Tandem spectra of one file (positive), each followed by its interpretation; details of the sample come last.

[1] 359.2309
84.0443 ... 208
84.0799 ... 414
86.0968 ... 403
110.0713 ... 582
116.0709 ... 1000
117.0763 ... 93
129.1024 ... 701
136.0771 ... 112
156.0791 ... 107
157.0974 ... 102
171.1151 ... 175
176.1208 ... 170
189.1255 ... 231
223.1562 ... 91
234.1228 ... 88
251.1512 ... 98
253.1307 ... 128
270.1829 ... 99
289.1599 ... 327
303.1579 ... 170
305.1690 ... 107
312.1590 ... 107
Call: Tentative composition C16H31N4O5+. The call may need more than this one scan. Estimated probability 0.59. Retention time: 99 s.

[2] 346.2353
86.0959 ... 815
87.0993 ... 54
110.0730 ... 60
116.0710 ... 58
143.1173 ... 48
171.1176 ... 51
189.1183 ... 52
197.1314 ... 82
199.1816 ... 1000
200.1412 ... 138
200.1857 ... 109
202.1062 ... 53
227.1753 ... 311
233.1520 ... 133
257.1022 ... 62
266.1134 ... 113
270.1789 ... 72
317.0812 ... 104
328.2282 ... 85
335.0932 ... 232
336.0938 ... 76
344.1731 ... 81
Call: Ion C16H32N3O5+, likely [M+H]+ of C16H31N3O5; structure open. A better scan would help confirm this. Estimated probability 0.92. Retention time: 100 s.

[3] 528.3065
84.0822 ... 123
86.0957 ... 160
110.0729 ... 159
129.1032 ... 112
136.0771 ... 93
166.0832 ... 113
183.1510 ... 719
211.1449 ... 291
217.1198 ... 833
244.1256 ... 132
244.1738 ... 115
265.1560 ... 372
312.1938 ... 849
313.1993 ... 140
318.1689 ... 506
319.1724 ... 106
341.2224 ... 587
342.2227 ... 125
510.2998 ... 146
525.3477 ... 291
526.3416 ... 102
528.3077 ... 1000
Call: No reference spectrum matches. No formula scored well. Low-mass fragments fit 129.1032 C6H13N2O+, 86.0957 C5H12N+, 84.0822 C5H10N+. Retention time: 101 s.

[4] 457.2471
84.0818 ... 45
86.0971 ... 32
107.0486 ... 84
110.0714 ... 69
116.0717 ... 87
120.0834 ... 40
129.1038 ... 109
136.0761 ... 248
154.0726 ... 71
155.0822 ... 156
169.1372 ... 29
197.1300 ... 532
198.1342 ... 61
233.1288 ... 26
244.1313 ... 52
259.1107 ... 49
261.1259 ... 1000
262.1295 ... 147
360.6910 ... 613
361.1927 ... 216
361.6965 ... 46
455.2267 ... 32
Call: Fragments: 361.1927 C23H25N2O2+, 261.1259 C19H17O+, 136.0761 C8H10NO+. [M+H]+ of C24H32N4O5; a weak lead is Mabetailiamide, CC(C)C1NC(=O)C2CCCN2C(=O)C(Cc2ccc(O)cc2)NC(=O)C2CCCN2C1=O or something close to it. Class: Carboxylic acids and derivatives. Estimated probability 0.54. Retention time: 101 s.
Structure candidates for C24H32N4O5 [M+H]+, most likely first: 0.54 Mabetailiamide, CC(C)C1NC(=O)C2CCCN2C(=O)C(Cc2ccc(O)cc2)NC(=O)C2CCCN2C1=O; 0.46 something else

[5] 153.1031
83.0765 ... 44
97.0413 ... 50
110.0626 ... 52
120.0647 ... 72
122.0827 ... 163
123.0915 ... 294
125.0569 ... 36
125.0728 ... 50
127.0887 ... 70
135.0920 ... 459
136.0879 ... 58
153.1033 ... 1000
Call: Ion C8H13N2O+, likely [M+H]+ of C8H12N2O; structure open. A better scan would help confirm this. Estimated probability 0.93. Retention time: 102 s.
Structure candidates for C8H12N2O [M+H]+, most likely first: 0.18 2-(3,6-dimethylpyrazin-2-yl)ethanol, Cc1cnc(C)c(CCO)n1; 0.05 Cc1cnc(CCO)c(C)n1 (in silico); 0.03 2-(5,6-dimethylpyrazin-2-yl)ethanol, Cc1ncc(CCO)nc1C; 0.74 something else

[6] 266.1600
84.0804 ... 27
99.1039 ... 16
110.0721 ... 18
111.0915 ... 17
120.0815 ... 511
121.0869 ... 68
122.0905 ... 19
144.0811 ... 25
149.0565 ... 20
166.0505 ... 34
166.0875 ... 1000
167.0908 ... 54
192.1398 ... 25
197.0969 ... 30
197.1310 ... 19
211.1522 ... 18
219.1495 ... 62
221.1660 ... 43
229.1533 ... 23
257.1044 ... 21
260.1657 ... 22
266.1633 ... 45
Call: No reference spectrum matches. Tentative formulas, best first: C11H24NO6+ 0.41. Retention time: 102 s.

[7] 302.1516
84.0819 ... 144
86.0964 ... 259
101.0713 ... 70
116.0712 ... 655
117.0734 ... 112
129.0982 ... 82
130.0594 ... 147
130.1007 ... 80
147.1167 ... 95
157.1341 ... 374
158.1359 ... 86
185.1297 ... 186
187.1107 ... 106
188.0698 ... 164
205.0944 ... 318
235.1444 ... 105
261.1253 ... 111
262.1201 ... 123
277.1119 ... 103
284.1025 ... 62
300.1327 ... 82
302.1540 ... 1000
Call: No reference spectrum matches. No formula scored well. Low-mass fragments fit 116.0712 C5H10NO2+, 86.0964 C5H12N+, 84.0819 C5H10N+. Retention time: 103 s.

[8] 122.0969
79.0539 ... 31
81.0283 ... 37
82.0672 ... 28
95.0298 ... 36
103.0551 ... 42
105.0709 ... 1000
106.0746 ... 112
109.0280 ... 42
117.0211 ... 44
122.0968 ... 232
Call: The ion is C8H12N+. A better scan would help confirm this. Estimated probability 0.98. Retention time: 104 s.

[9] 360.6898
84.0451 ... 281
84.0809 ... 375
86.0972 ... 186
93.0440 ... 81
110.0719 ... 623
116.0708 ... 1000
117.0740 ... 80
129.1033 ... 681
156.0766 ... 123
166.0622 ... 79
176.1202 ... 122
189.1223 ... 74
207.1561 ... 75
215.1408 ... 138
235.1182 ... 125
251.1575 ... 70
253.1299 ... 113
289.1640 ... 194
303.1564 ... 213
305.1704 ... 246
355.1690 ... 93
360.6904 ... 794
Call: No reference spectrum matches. No formula scored well. Low-mass fragments fit 129.1033 C6H13N2O+, 116.0708 C5H10NO2+, 84.0809 C5H10N+. Retention time: 108 s.

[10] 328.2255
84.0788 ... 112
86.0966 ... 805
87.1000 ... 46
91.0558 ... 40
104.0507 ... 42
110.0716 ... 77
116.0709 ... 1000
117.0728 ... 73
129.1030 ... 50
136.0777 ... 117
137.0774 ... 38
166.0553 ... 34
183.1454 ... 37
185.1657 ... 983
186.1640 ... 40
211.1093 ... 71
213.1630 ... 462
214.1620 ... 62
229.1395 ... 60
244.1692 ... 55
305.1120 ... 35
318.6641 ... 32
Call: [M+H]+ of C16H29N3O4; a weak lead is Leu-Val-Pro, CC(C)CC(N)C(=O)NC(C(=O)N1CCCC1C(=O)O)C(C)C or something close to it. Estimated probability 0.52. Retention time: 109 s.
Structure candidates for C16H29N3O4 [M+H]+, most likely first: 0.10 Ile-Val-Pro, CCC(C)C(N)C(=O)NC(C(=O)N1CCCC1C(=O)O)C(C)C; 0.08 Val-Ile-Pro, CCC(C)C(NC(=O)C(N)C(C)C)C(=O)N1CCCC1C(=O)O; 0.06 Leu-Val-Pro, CC(C)CC(N)C(=O)NC(C(=O)N1CCCC1C(=O)O)C(C)C; 0.04 Val-Leu-Pro, CC(C)CC(NC(=O)C(N)C(C)C)C(=O)N1CCCC1C(=O)O; 0.72 something else

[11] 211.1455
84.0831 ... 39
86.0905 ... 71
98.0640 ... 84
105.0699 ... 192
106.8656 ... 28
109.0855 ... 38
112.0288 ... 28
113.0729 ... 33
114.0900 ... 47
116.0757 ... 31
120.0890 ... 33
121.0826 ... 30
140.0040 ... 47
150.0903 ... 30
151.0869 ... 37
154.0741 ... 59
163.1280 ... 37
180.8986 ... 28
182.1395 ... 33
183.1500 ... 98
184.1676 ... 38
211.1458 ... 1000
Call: The ion is C11H19N2O2+. A better scan would help confirm this. Retention time: 109 s.

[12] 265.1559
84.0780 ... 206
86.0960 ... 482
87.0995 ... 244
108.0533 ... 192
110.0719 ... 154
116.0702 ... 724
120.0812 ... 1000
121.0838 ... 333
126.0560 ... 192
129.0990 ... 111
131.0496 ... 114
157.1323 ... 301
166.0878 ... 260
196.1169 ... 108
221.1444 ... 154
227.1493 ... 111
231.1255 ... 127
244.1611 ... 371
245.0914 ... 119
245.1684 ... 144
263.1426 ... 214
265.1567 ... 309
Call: Ion C14H21N2O3+, likely [M+H]+ of C14H20N2O3; structure open. Estimated probability 0.77. Retention time: 111 s.

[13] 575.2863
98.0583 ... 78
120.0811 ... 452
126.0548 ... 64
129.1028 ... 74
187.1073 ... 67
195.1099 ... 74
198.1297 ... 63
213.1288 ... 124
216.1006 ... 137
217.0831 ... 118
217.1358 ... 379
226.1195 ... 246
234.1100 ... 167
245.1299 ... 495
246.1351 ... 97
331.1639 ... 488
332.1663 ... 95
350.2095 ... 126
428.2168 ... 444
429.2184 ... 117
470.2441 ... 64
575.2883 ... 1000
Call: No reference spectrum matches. No formula scored well. Low-mass fragments fit 120.0811 C8H10N+. Retention time: 112 s.

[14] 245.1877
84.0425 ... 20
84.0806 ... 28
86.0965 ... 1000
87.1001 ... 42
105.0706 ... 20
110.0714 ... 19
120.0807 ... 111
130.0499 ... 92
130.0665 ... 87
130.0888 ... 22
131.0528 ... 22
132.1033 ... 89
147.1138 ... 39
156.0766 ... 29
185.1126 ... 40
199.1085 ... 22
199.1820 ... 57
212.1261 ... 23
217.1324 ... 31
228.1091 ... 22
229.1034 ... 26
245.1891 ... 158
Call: Likely H-Ile-Leu-OH, CCC(C)C(N)C(=O)NC(CC(C)C)C(=O)O or a close isomer (C12H24N2O3, [M+H]+). Class: Carboxylic acids and derivatives. Estimated probability 0.75. Retention time: 113 s.
Structure candidates for C12H24N2O3 [M+H]+, most likely first: 0.30 Leucylleucine, CC(C)CC(N)C(=O)NC(CC(C)C)C(=O)O; 0.08 H-Leu-Ile-OH, CCC(C)C(NC(=O)C(N)CC(C)C)C(=O)O; 0.06 H-Ile-Leu-OH, CCC(C)C(N)C(=O)NC(CC(C)C)C(=O)O; 0.04 Isoleucylisoleucine, CCC(C)C(N)C(=O)NC(C(=O)O)C(C)CC; 0.52 something else

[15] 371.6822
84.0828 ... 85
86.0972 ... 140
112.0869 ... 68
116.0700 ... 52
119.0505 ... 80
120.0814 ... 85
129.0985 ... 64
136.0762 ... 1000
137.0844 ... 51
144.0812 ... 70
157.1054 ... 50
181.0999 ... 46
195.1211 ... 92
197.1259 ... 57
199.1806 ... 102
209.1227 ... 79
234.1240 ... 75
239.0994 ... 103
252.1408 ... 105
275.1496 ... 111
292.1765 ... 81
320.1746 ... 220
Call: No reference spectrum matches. No formula scored well. Low-mass fragments fit 144.0812 C10H10N+, 116.0700 C5H10NO2+, 86.0972 C5H12N+. Retention time: 113 s.

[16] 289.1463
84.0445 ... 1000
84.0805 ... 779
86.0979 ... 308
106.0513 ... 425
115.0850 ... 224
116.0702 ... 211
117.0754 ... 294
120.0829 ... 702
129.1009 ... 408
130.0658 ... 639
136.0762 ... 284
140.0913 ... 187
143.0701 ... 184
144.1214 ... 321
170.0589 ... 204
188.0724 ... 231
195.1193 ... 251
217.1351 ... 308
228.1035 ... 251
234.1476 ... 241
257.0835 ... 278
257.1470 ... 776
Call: Assigned ions: 217.1351 C13H17N2O+, 136.0762 C8H10NO+, 129.1009 C6H13N2O+, 120.0829 C5H11FNO+, 84.0805 C5H10N+, 84.0445 C4H6NO+. Tentative composition C15H18FN4O+. Estimated probability 0.58. Retention time: 113 s.
Structure candidates for C15H17FN4O [M+H]+, most likely first: 0.38 CN(C)CCCNc1oc(-c2ccccc2F)nc1C#N; 0.62 something else

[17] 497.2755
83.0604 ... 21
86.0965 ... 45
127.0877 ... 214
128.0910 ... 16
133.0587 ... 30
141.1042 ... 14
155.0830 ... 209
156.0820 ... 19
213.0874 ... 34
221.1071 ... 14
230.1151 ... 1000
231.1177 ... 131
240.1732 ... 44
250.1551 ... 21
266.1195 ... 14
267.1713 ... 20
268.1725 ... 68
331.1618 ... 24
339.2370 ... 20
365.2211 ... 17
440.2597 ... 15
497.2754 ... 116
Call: Assigned ions: 268.1725 C11H26NO6+, 240.1732 C17H22N+, 127.0877 C6H11N2O+, 86.0965 C5H12N+. [M+H]+ of C22H36N6O7; a weak lead is CCC(C)C(NC(=O)C1CCCN1C(=O)CN)C(=O)N1CCCC1C(=O)NC(CC(N)=O)C(=O)O or something close to it. Class: Polypeptides. Estimated probability 0.52. Retention time: 114 s.
Structure candidates for C22H36N6O7 [M+H]+, most likely first: 0.30 CCC(C)C(NC(=O)C1CCCN1C(=O)CN)C(=O)N1CCCC1C(=O)NC(CC(N)=O)C(=O)O; 0.10 CC(C)CC(NC(=O)C1CCCN1C(=O)CN)C(=O)N1CCCC1C(=O)NC(CC(N)=O)C(=O)O (in silico); 0.60 something else

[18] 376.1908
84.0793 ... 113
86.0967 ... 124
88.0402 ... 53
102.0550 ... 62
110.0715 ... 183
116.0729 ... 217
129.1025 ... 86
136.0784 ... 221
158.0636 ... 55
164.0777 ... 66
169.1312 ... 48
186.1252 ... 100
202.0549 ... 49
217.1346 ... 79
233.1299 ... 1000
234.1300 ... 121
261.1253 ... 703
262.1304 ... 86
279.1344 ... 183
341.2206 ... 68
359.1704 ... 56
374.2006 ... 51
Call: [M+H]+ of C19H25N3O5; a weak lead is Pro-Tyr-Pro, O=C(NC(Cc1ccc(O)cc1)C(=O)N1CCCC1C(=O)O)C1CCCN1 or something close to it. Estimated probability 0.56. Retention time: 117 s.
Structure candidates for C19H25N3O5 [M+H]+, most likely first: 0.56 Pro-Tyr-Pro, O=C(NC(Cc1ccc(O)cc1)C(=O)N1CCCC1C(=O)O)C1CCCN1; 0.04 Tyr-Pro-Pro, NC(Cc1ccc(O)cc1)C(=O)N1CCCC1C(=O)N1CCCC1C(=O)O; 0.40 something else

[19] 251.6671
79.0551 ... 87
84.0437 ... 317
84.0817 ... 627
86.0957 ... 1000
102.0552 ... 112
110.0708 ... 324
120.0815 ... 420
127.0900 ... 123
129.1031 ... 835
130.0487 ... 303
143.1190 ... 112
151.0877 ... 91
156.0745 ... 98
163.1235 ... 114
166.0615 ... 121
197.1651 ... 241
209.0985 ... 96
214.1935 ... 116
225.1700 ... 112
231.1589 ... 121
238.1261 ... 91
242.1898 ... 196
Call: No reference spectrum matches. No formula scored well. Retention time: 118 s.

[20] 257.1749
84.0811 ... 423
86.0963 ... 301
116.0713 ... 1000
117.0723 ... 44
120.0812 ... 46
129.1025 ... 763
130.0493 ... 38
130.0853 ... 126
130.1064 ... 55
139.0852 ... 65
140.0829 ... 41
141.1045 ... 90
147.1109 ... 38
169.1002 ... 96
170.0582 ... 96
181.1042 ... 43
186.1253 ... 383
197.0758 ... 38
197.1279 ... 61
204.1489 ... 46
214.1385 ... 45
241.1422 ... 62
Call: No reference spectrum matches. No formula scored well. Low-mass fragments fit 86.0963 C5H12N+, 84.0811 C5H10N+. Retention time: 118 s.

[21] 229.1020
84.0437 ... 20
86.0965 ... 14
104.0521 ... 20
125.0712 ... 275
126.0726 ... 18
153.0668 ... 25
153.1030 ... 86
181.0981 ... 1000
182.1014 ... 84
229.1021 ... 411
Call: Peaks explained: 181.0981 C9H13N2O2+, 125.0712 C6H9N2O+. [M+H]+ of C10H16N2O2S; a weak lead is cyclo(methionylpropyl), CSCCC1NC(=O)C2CCCN2C1=O or something close to it. Estimated probability 0.60. Retention time: 121 s.
Structure candidates for C10H16N2O2S [M+H]+, most likely first: 0.60 cyclo(methionylpropyl), CSCCC1NC(=O)C2CCCN2C1=O; 0.40 something else

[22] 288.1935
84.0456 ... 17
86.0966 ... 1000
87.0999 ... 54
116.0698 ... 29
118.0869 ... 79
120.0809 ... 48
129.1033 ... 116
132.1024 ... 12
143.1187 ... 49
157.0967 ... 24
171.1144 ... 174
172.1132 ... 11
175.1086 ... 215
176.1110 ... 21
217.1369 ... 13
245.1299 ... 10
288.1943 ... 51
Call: [M+H]+ of C13H25N3O4; a weak lead is Ile-Gly-Val, CCC(C)C(N)C(=O)NCC(=O)NC(C(=O)O)C(C)C or something close to it. Class: Polypeptides. Estimated probability 0.56. Retention time: 122 s.
Structure candidates for C13H25N3O4 [M+H]+, most likely first: 0.56 Ile-Gly-Val, CCC(C)C(N)C(=O)NCC(=O)NC(C(=O)O)C(C)C; 0.06 Leu-Gly-Val, CC(C)CC(N)C(=O)NCC(=O)NC(C(=O)O)C(C)C; 0.38 something else

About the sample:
Species named by the depositors: Escherichia coli
MS platform: maXis 4G
Preparation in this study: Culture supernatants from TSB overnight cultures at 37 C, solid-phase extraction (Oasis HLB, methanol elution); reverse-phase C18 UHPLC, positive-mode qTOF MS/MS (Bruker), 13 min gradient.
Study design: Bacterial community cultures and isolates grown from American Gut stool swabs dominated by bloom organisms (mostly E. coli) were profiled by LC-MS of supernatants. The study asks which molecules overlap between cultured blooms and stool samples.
Extract: solid-phase extraction, methanol eluate
Medium: tryptic soy broth
Material: culture supernatant
Project: AMG Bloom Attack
Tags: bacteria, cultures, bloom
Repository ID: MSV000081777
